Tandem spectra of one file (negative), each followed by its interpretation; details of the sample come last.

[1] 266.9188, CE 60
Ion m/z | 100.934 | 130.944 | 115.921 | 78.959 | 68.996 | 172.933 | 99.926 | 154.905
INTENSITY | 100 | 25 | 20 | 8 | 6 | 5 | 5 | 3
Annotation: Likely inorganic or metal-containing ion. (p = 0.80). Retention time: 7.9 min.

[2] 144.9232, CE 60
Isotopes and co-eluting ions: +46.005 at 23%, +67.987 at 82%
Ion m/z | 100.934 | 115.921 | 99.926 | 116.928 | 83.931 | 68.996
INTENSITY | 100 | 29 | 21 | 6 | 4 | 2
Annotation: Likely inorganic or metal-containing ion. (p = 0.80). Retention time: 7.9 min.

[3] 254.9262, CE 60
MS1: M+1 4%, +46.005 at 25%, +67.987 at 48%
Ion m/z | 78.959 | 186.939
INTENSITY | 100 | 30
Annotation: Likely inorganic or metal-containing ion. (p = 0.65). Retention time: 7.9 min.

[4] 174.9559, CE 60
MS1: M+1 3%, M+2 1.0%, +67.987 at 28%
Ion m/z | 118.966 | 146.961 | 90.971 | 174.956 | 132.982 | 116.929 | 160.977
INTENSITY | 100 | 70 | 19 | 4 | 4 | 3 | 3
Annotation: Reads as calcium adduct ion (CaC3H3O6-). (p = 0.89). Retention time: 8.0 min.

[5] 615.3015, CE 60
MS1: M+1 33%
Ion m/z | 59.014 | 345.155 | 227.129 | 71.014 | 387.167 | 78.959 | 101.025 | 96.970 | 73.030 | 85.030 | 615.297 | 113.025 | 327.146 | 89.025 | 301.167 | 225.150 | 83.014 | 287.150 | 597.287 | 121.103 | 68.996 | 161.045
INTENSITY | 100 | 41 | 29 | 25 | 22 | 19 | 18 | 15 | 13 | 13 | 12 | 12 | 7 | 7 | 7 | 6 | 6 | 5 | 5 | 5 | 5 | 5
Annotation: Ion formula probably C30H47O13-. (p = 0.81). Retention time: 8.0 min.
Annotated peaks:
- 59.014: C2H3O2-
- 71.014: C3H3O2-
- 73.030: C3H5O2-
- 83.014: C4H3O2-
- 85.030: C4H5O2-
- 89.025: C3H5O3-
- 101.025: C4H5O3-
- 113.025: C5H5O3-
- 121.103: C9H13-
- 161.045: C6H9O5-
- 225.150: C13H21O3-
- 227.129: C12H19O4-
- 287.150: C14H23O6-
- 327.146: C16H23O7-
- 345.155: C16H25O8-
- 387.167: C18H27O9-
- 615.297: precursor

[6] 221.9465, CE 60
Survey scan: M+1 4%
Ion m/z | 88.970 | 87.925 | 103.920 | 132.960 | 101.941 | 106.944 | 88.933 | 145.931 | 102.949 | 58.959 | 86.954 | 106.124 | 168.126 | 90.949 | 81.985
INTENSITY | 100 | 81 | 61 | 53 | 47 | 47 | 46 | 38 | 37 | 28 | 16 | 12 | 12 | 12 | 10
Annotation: Likely inorganic or metal-containing ion. (p = 0.80). Retention time: 8.0 min.

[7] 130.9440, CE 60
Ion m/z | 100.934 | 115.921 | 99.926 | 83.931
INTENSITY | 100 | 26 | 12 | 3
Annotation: Likely inorganic or metal-containing ion. (p = 0.80). Retention time: 8.0 min.

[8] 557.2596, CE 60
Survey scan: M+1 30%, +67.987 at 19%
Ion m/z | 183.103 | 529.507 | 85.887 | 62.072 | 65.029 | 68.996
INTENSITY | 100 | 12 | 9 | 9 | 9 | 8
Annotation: [M+HCOO]- of C26H40O10; a weak lead is Cuniloside, CC(C)(O)C1CC=C(C(=O)OCC2OC(OC(=O)C3=CCC(C(C)(C)O)CC3)C(O)C(O)C2O)CC1 or something close to it. (p = 0.57). Retention time: 8.0 min.
Annotated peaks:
- 183.103: C10H15O3-
Possible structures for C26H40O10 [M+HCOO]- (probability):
- Cuniloside, CC(C)(O)C1CC=C(C(=O)OCC2OC(OC(=O)C3=CCC(C(C)(C)O)CC3)C(O)C(O)C2O)CC1, p=57%
- something else, p=43%

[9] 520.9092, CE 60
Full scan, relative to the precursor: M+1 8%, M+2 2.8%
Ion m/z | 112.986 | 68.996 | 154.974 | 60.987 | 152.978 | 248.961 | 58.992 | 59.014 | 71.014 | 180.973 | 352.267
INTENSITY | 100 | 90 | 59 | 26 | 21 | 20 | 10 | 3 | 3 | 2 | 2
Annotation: Likely inorganic or metal-containing ion. (p = 0.80). Retention time: 8.0 min.

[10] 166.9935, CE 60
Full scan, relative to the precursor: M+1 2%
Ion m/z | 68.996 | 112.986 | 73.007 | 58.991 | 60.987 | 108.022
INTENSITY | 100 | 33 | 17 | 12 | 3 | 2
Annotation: [M-H]- of C3H2F6O, probably Hexafluoro-2-propanol, OC(C(F)(F)F)C(F)(F)F. (p = 0.72). Retention time: 8.0 min.
Annotated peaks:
- 68.996: CF3- loss of C2HF3O
Possible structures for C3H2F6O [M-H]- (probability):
- Hexafluoro-2-propanol, OC(C(F)(F)F)C(F)(F)F, p=72%
- something else, p=28%

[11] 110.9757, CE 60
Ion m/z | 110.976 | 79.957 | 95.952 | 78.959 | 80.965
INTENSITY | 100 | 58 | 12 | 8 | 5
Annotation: [M-H]- of CH4O4S, probably Methyl bisulfate, COS(=O)(=O)O. (p = 0.81). Retention time: 8.0 min.
Annotated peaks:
- 80.965: HO3S- loss of CH2O
- 110.976: precursor
Possible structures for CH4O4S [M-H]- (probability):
- Methyl bisulfate, COS(=O)(=O)O, p=81%
- something else, p=19%

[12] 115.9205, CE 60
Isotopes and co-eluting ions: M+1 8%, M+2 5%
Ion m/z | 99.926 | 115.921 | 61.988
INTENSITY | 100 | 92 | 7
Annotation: Likely inorganic or metal-containing ion. (p = 0.80). Retention time: 8.0 min.

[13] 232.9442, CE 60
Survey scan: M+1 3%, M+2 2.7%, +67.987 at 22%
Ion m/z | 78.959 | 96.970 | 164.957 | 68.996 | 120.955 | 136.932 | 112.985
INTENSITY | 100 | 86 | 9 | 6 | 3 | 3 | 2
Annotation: Likely inorganic or metal-containing ion. (p = 0.80). Retention time: 8.0 min.

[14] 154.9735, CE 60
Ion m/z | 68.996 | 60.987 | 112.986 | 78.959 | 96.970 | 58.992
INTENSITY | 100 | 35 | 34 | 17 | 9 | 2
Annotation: Likely inorganic or metal-containing ion. (p = 0.80). Retention time: 8.0 min.

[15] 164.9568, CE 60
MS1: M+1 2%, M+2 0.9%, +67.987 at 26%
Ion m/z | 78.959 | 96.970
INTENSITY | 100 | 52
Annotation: [M+Na-2H]- of CH5O6P; best candidate, uncertain: dihydroxymethyl dihydrogen phosphate, O=P(O)(O)OC(O)O. Another ion of the same compound would help confirm this. (p = 0.52). Retention time: 8.0 min.
Annotated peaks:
- 78.959: O3P- loss of CH3NaO3
- 96.970: H2O4P- loss of CHNaO2

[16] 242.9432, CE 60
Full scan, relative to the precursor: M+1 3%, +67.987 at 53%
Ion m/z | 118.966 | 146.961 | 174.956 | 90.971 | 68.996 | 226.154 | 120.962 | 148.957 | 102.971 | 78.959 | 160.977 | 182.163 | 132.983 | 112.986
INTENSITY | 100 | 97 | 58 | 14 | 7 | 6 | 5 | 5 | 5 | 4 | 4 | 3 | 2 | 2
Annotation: Likely inorganic or metal-containing ion. (p = 0.80). Retention time: 8.1 min.

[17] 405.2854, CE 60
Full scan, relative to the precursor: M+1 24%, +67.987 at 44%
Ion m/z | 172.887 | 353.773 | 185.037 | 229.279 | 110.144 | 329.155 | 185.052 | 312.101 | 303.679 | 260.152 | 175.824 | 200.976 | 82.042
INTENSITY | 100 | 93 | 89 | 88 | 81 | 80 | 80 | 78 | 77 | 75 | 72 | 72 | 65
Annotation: Ion formula probably C21H41O7-. A better scan would help confirm this. Much of the strong signal is not assigned to this ion. Retention time: 8.1 min.

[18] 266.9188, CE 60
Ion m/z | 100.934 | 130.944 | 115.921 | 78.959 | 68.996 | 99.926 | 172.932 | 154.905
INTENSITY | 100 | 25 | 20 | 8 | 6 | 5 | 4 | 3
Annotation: Likely inorganic or metal-containing ion. (p = 0.80). Retention time: 8.1 min.

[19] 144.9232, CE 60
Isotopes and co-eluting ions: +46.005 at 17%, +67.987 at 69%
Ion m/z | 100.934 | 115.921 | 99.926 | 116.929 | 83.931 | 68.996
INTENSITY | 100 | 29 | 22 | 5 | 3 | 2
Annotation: Likely inorganic or metal-containing ion. (p = 0.80). Retention time: 8.1 min.

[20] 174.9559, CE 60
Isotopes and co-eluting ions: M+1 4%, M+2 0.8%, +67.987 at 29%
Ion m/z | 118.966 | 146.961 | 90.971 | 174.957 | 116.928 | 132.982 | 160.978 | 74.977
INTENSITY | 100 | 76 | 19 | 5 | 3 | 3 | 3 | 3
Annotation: Reads as calcium adduct ion (CaC3H3O6-). (p = 0.89). Retention time: 8.1 min.

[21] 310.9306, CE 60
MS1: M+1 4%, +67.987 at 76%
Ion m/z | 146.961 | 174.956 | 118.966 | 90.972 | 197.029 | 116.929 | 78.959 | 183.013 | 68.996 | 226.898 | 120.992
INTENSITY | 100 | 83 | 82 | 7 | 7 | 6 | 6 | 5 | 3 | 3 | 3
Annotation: Likely inorganic or metal-containing ion. (p = 0.80). Retention time: 8.1 min.

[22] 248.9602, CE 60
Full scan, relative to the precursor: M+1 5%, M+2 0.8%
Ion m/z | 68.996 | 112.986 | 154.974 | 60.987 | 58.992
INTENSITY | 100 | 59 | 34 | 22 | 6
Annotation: Likely inorganic or metal-containing ion. (p = 0.80). Retention time: 8.1 min.

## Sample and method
Organism: Quercus ilex
Acquired on: Thermo Q Exactive Orbitrap
Preparation in this study: Freeze-dried leaf powder extracted with cold 80% ethanol, sonicated, dried and reconstituted in 50% methanol; UHPLC BEH C18 with water/methanol 0.1% formic acid gradient, Q Exactive Orbitrap, positive and negative modes.
Time: day 12
Method: negative mode
Material: leaf
Treatment: control (watered, not inoculated)
This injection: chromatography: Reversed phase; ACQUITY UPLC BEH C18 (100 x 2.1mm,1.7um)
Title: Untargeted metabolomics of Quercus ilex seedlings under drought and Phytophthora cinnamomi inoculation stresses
